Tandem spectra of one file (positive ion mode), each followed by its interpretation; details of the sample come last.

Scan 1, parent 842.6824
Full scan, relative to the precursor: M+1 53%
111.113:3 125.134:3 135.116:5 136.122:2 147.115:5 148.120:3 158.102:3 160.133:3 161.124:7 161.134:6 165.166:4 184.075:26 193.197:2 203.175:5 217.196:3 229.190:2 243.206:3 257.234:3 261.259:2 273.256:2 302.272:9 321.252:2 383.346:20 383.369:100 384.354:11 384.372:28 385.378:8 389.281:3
Best ion formula, uncertain: C52H92NO7+. This scan alone may not settle the call. Estimated probability 0.79. Eluted at 5.8 min. Collision energy 20.
Annotated peaks: 135.116 = C10H15+ | 184.075 = C12H10NO+ | 302.272 = C17H36NO3+ | 383.369 = C28H47+

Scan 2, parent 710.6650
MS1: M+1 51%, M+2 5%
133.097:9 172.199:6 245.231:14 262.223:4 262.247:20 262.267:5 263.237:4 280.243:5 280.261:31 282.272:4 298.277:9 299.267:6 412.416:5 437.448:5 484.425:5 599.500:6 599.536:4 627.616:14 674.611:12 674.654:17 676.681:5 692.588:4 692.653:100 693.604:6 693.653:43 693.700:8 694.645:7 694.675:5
Tentatively the lipid Cer 44:1;O4 (C44H87NO5, [M+H]+). The call may need more than this one scan. Estimated probability 0.59. Eluted at 5.8 min. Collision energy 20.
Annotated peaks: 263.237 = C18H31O+ | 280.261 = C18H34NO+ | 298.277 = C18H36NO2+ | 412.416 = C26H54NO2+ | 692.653 = C44H86NO4+ loss of H2O

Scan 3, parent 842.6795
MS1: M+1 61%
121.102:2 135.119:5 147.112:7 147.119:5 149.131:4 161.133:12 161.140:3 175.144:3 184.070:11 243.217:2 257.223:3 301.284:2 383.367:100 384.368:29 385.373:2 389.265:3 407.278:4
Tentatively CCCCCC=CCC=CCCCCCCCC(=O)OCC1OC(OC2CCC3(C)C(=CCC4C3CCC3(C)C(C(C)CCC(C)C(C)C)CCC43)C2)C(O)C(O)C1O or a related isomer (C52H88O7, [M+NH4]+). Likely class: Steroids and steroid derivatives. This scan alone may not settle the call. Estimated probability 0.50. Eluted at 5.8 min. Collision energy 20.
Structure candidates for C52H88O7 [M+NH4]+, most likely first: CCCCCC=CCC=CCCCCCCCC(=O)OCC1OC(OC2CCC3(C)C(=CCC4C3CCC3(C)C(C(C)CCC(C)C(C)C)CCC43)C2)C(O)C(O)C1O: 50% | not listed: 50%
Annotated peaks: 161.133 = C12H17+ | 383.367 = C28H47+

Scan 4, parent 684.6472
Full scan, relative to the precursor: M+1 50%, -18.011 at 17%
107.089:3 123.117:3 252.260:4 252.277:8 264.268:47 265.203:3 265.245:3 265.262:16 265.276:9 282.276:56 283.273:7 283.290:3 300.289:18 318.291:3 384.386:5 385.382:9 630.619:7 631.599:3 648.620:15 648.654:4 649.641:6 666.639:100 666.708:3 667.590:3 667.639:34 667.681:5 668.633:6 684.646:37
Likely formula C42H85NO5 ([M+H]+, ion C42H86NO5+). Likely class: Sphingolipids. This scan alone may not settle the call. Estimated probability 0.92. Eluted at 5.9 min. Collision energy 20.
Annotated peaks: 264.268 = C18H34N+ | 300.289 = C18H38NO2+ | 384.386 = C24H50NO2+ | 630.619 = C42H80NO2+ loss of 3 H2O | 666.639 = C42H84NO4+ loss of H2O | 684.646 = C42H86NO5+ (precursor)

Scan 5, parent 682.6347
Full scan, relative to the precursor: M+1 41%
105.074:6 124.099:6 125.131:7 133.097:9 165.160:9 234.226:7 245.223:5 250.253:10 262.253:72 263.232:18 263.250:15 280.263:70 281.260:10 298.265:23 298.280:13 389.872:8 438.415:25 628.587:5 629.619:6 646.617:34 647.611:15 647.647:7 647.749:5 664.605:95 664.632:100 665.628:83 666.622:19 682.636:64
Ion formula C42H84NO5+; adduct and structure open. Likely class: Sphingolipids. Estimated probability 0.98. Eluted at 5.7 min. Collision energy 20.
Annotated peaks: 125.131 = C9H17+ | 250.253 = C17H32N+ | 262.253 = C18H32N+ | 280.263 = C18H34NO+ | 628.587 = C38H78NO5+ loss of C4H6 | 646.617 = C42H80NO3+ loss of 2 H2O | 682.636 = C42H84NO5+ (precursor)

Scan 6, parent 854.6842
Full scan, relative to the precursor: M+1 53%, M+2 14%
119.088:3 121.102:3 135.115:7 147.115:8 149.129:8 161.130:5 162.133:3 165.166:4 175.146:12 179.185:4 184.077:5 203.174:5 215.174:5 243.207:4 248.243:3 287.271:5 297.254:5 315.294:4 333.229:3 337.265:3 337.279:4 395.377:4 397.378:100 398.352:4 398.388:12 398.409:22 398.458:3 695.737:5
Best ion formula, uncertain: C53H92NO7+. Some main peaks are unassigned, so the spectrum may be mixed. Eluted at 5.7 min. Collision energy 20.

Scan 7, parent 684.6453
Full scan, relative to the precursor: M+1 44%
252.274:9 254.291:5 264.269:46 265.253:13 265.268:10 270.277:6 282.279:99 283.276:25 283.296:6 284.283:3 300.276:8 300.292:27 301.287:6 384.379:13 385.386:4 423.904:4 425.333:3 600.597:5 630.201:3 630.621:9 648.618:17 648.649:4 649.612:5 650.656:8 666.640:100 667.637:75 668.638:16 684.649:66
Likely formula C42H85NO5 ([M+H]+, ion C42H86NO5+). Likely class: Sphingolipids. Estimated probability 0.96. Eluted at 5.9 min. Collision energy 20.
Annotated peaks: 264.269 = C18H34N+ | 265.253 = C18H33O+ | 270.277 = C17H36NO+ | 282.279 = C18H36NO+ | 300.292 = C18H38NO2+ | 301.287 = C22H37+ | 600.597 = C37H78NO4+ loss of C5H8O | 630.621 = C42H80NO2+ loss of 3 H2O | 649.612 = C42H81O4+ loss of H2O + NH3 | 666.640 = C42H84NO4+ loss of H2O | 684.649 = C42H86NO5+ (precursor)

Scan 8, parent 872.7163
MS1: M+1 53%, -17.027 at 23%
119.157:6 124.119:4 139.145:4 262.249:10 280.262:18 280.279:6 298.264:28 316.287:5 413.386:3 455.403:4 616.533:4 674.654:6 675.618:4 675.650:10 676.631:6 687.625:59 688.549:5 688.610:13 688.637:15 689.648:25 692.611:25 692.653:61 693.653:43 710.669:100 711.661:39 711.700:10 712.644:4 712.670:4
Likely formula C50H97NO10 ([M+H]+, ion C50H98NO10+). Estimated probability 0.71. Eluted at 5.8 min. Collision energy 20.
Annotated peaks: 280.262 = C18H34NO+ | 316.287 = C18H38NO3+ | 674.654 = C48H84N+ | 675.618 = C40H83O7+ | 676.631 = C43H82NO4+ | 688.610 = C40H82NO7+ | 689.648 = C45H85O4+ | 692.653 = C44H86NO4+ | 693.653 = C48H85O2+ | 710.669 = C44H88NO5+ | 711.661 = C48H87O3+ | 711.700 = C49H91O2+ | 712.644 = C43H86NO6+

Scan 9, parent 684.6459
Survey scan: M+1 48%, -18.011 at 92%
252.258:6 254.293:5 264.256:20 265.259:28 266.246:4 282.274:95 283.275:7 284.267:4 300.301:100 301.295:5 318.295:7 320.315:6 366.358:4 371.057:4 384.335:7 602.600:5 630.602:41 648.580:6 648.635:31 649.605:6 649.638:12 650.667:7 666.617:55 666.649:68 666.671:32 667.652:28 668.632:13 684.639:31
Likely formula C42H85NO5 ([M+H]+, ion C42H86NO5+). Likely class: Sphingolipids. This scan alone may not settle the call. Estimated probability 0.73. Eluted at 5.9 min. Collision energy 20.
Annotated peaks: 266.246 = C17H32NO+ | 630.602 = C38H80NO5+ loss of C4H6 | 648.635 = C42H82NO3+ loss of 2 H2O

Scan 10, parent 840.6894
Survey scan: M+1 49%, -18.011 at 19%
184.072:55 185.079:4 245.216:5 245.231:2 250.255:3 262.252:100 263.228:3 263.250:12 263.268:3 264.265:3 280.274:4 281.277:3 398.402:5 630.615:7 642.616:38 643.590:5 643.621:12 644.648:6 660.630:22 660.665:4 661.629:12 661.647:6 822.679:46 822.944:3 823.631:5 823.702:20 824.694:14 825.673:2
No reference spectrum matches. No confident formula. Losses from the precursor: H2O to 822.679, C6H12O6 to 660.630. Eluted at 5.7 min. Collision energy 20.

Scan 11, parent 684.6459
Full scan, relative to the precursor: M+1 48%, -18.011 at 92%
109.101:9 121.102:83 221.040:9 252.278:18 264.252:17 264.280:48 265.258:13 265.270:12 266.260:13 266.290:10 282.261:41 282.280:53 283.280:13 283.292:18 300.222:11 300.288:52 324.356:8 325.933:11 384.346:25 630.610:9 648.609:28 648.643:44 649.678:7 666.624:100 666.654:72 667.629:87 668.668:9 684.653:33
Ion formula C42H86NO5+; adduct and structure open. Likely class: Sphingolipids. This scan alone may not settle the call. Estimated probability 0.96. Eluted at 5.9 min. Collision energy 20.
Annotated peaks: 109.101 = C8H13+ | 121.102 = C9H13+ | 282.280 = C18H36NO+ | 300.288 = C18H38NO2+ | 384.346 = C23H46NO3+ | 667.629 = C42H83O5+ loss of NH3 | 684.653 = C42H86NO5+ (precursor)

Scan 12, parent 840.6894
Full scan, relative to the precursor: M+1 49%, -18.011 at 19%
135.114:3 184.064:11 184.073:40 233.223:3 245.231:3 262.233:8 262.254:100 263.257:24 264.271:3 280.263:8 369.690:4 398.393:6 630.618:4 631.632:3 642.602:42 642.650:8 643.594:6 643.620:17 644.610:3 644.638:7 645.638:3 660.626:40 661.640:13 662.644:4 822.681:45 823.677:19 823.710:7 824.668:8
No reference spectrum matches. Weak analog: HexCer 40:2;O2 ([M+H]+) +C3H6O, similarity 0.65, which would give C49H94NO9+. No confident formula. Losses from the precursor: H2O to 822.681, C6H12O6 to 660.626. Eluted at 5.7 min. Collision energy 20.

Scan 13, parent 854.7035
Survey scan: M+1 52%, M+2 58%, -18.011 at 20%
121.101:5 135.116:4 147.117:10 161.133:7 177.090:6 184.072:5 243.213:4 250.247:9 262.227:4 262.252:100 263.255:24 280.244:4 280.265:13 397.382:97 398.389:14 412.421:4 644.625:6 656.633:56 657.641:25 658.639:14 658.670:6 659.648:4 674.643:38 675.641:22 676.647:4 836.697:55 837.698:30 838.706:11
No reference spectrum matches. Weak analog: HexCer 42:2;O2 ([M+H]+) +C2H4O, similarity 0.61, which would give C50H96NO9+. No confident formula. Losses from the precursor: H2O to 836.697, C6H12O6 to 674.643. Fragments with one fitting formula: 161.133 C12H17+, 147.117 C11H15+. Eluted at 5.9 min. Collision energy 20.

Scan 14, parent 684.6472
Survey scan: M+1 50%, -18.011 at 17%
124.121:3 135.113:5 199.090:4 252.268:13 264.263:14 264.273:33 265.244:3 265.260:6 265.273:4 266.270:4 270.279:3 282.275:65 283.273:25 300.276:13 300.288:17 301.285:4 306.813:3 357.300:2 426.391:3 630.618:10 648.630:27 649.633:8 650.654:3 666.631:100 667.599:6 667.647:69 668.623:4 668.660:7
Ion formula C42H86NO5+; adduct and structure open. This scan alone may not settle the call. Eluted at 5.9 min. Collision energy 20.

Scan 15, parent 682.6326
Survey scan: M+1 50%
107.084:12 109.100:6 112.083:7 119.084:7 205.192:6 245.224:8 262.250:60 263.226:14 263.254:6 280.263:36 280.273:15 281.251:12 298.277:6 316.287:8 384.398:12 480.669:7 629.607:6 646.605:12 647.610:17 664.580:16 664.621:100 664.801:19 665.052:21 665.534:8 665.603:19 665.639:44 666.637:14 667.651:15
Best ion formula, uncertain: C42H84NO5+. Eluted at 5.7 min. Collision energy 20.

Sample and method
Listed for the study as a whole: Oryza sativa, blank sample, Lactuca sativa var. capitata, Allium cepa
Acquired on: Waters Xevo G2 Q-Tof
This injection: tissue: rhizome; organism: Zingiber officinale
Data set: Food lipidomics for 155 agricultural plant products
